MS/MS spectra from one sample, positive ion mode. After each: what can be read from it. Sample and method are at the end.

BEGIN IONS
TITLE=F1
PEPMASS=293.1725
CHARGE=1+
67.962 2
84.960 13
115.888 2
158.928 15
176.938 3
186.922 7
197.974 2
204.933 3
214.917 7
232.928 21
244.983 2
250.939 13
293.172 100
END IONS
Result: Ion formula C15H26NaO4+; adduct and structure open. A better scan would help confirm this. Retention time: 88 s.

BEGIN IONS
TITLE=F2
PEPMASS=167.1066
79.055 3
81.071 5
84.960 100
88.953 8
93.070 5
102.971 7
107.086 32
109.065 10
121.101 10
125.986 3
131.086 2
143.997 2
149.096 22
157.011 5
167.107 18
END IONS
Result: Ion formula C10H15O2+; adduct and structure open. Some main peaks are unassigned, so the spectrum may be mixed. Retention time: 89 s.

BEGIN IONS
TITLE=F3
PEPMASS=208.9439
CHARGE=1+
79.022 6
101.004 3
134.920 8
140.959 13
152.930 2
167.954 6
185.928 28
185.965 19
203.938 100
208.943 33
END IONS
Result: Reads as inorganic or metal-containing ion. Confidence 0.80. Retention time: 15 s.

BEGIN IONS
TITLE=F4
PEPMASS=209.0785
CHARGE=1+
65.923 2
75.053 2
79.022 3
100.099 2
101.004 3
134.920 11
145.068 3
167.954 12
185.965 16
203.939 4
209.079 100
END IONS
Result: Tentative composition C9H14NaO4+. Another ion of the same compound would help confirm this. Retention time: 45 s.

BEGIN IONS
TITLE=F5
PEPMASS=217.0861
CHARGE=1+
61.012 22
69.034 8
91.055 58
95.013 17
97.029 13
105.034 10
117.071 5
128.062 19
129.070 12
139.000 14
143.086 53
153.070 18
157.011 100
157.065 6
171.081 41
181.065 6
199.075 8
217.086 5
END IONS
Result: Tentatively Goniodiol, O=C1C=CCC(C(O)C(O)c2ccccc2)O1 (C13H14O4, [M+H-H2O]+). Confidence 0.55. Retention time: 65 s.
Assigned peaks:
  69.034 C4H5O+
  91.055 C7H7+
  95.013 C5H3O2+
  97.029 C5H5O2+
  105.034 C7H5O+
  117.071 C9H9+
  128.062 C10H8+•
  129.070 C10H9+
  143.086 C11H11+
  153.070 C12H9+
  157.065 C11H9O+
  171.081 C12H11O+
  181.065 C13H9O+
  199.075 C13H11O2+
  217.086 precursor
Candidates, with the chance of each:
  Goniodiol, O=C1C=CCC(C(O)C(O)c2ccccc2)O1 as [M+H-H2O]+, p=0.55
  O=C1C=CCC(C2OC2c2ccccc2)O1 as [M+H]+, p=0.09
  not listed, p=0.36

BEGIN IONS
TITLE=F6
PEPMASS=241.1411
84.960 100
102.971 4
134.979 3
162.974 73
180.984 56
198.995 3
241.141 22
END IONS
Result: Reads as inorganic or metal-containing ion. Confidence 0.80. Retention time: 70 s.

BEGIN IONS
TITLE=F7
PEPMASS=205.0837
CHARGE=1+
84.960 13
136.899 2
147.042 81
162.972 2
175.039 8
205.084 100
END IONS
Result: Tentative composition C10H14NaO3+. Confidence 0.80. Retention time: 54 s.
Assigned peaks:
  147.042 C7H8NaO2+
  205.084 precursor

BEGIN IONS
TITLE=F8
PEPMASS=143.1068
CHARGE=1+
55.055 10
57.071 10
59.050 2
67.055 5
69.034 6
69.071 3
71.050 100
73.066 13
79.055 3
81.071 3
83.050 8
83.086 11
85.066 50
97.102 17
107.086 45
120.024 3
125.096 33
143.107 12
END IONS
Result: Likely formula C8H14O2 ([M+H]+, ion C8H15O2+). Confidence 0.89. Retention time: 47 s.
Assigned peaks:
  55.055 C4H7+
  57.071 C4H9+
  67.055 C5H7+
  69.034 C4H5O+
  71.050 C4H7O+
  73.066 C4H9O+
  83.050 C5H7O+
  83.086 C6H11+
  85.066 C5H9O+
  97.102 C7H13+
  107.086 C8H11+
  125.096 C8H13O+
  143.107 precursor

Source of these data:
Source: Croton thorelii
Acquired on: Q Exactive
Method: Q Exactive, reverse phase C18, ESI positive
Material: leaves
Extract: ethyl acetate (100%)
Project: sdiv ecometabolomics toydataset
